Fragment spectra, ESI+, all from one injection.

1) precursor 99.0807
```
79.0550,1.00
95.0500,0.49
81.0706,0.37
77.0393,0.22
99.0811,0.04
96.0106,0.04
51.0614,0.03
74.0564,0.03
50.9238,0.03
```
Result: Ion C6H11O+, likely [M+H]+ of C6H10O; structure open. Retention time: 383 s.

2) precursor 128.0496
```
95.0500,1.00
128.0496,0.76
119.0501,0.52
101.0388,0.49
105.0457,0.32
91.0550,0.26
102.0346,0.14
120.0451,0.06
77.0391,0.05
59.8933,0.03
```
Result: The ion is C9H6N+. This ion alone may not settle the call. Some main peaks are unassigned, so the spectrum may be mixed. Retention time: 379 s.

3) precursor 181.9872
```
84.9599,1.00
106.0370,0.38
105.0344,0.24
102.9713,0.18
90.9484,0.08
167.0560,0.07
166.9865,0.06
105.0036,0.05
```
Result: Likely inorganic or metal-containing ion. Retention time: 369 s.

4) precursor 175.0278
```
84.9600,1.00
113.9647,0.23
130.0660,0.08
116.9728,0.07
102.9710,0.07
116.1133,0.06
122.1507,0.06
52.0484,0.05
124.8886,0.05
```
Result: Likely inorganic or metal-containing ion. A better scan would help confirm this. Retention time: 365 s.

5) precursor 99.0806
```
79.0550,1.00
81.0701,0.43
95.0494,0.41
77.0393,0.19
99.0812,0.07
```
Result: Ion C6H11O+, likely [M+H]+ of C6H10O; structure open. Retention time: 370 s.

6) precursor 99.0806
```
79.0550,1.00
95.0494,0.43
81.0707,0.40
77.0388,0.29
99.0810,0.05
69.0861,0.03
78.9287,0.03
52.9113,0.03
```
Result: Ion C6H11O+, likely [M+H]+ of C6H10O; structure open. Retention time: 379 s.

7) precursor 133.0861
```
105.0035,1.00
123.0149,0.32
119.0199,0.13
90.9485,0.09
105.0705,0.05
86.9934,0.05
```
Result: Best ion formula, uncertain: C6H13O3+. Some main peaks are unassigned, so the spectrum may be mixed. Retention time: 361 s.

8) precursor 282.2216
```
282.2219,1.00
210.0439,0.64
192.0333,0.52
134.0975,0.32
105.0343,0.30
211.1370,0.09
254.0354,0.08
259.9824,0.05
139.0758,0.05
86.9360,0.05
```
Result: The ion is C20H28N+. A better scan would help confirm this. Some main peaks are unassigned, so the spectrum may be mixed. Retention time: 369 s.

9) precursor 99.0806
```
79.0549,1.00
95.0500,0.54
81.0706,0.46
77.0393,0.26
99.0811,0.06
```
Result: Ion C6H11O+, likely [M+H]+ of C6H10O; structure open. Retention time: 362 s.

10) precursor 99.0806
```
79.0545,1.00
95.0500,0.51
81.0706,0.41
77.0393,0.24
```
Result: Ion C6H11O+, likely [M+H]+ of C6H10O; structure open. Retention time: 386 s.

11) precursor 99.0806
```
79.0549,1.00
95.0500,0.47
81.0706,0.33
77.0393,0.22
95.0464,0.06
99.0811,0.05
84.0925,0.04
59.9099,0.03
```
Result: Ion C6H11O+, likely [M+H]+ of C6H10O; structure open. Retention time: 366 s.

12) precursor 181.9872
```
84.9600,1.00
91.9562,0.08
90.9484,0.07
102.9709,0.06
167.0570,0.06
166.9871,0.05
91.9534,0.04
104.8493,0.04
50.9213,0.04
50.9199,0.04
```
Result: Likely inorganic or metal-containing ion. Retention time: 364 s.

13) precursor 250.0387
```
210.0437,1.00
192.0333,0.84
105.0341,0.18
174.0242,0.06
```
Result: Probably not a sample metabolite as such: calcium adduct ion, CaC10H12NO4+. A better scan would help confirm this. Retention time: 377 s.

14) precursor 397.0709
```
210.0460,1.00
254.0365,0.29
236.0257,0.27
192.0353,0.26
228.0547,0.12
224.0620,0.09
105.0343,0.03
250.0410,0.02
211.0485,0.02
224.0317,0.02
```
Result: Tentative formulas, best first: C16H17N2O8S+ (89% of fragment height). Retention time: 376 s.

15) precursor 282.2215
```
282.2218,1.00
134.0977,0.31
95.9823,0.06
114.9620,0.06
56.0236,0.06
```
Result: Ion C20H28N+, likely [M+H]+ of C20H27N; structure open. A better scan would help confirm this. Retention time: 389 s.
Assigned peaks: m/z 282.2218 precursor; m/z 134.0977 C9H12N+ (C11H16 lost)

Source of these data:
MS platform: Thermo Fusion
This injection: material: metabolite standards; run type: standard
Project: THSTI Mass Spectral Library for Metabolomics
